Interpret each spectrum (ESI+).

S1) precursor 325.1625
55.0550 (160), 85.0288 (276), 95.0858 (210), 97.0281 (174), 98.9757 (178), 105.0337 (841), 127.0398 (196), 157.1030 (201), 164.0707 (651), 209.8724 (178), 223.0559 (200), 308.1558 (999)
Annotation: The ion is C15H26NaO6+. A better scan would help confirm this. Some main peaks are unassigned, so the spectrum may be mixed. It comes off at 134 s.

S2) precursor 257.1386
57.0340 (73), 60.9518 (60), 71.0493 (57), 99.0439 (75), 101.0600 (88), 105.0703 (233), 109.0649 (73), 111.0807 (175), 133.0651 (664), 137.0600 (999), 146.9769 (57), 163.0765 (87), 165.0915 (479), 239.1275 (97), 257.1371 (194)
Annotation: Tentatively 2-[4-(3-Hydroxypropyl)-2-methoxyphenoxy]-1,3-propanediol, COc1cc(CCCO)ccc1OC(CO)CO (C13H20O5, [M+H]+). Likely class: Phenol ethers. (p = 0.63). It comes off at 135 s.
Possible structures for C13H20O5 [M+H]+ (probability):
- 0.63 2-[4-(3-Hydroxypropyl)-2-methoxyphenoxy]-1,3-propanediol, COc1cc(CCCO)ccc1OC(CO)CO
- 0.37 other
Fragment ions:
- m/z 57.0340 C3H5O+
- m/z 71.0493 C4H7O+
- m/z 99.0439 C5H7O2+
- m/z 101.0600 C5H9O2+
- m/z 105.0703 C8H9+
- m/z 109.0649 C7H9O+
- m/z 111.0807 C7H11O+
- m/z 133.0651 C9H9O+
- m/z 137.0600 C8H9O2+
- m/z 163.0765 C10H11O2+
- m/z 165.0915 C10H13O2+
- m/z 239.1275 C13H19O4+
- m/z 257.1371 C13H21O5+ precursor

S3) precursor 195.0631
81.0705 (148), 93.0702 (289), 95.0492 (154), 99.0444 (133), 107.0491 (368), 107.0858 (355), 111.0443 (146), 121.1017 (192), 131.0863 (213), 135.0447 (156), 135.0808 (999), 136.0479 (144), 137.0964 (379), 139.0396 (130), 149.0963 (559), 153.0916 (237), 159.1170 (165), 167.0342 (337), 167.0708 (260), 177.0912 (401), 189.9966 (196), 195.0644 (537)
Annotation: Tentative composition C8H12NaO4+. A better scan would help confirm this. It comes off at 135 s.

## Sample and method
Organism or sample type: Homo sapiens
Acquired on: Q Exactive
Sample metadata: time: day 8; treatment: bacteriophage therapy with antibiotics; material: skin swab; extract: ethanol-water (1:1); clinical group: Staphylococcus aureus device infection; method: C18 reverse phase, positive ESI, Q Exactive
Title: Bacteriophage
Accession: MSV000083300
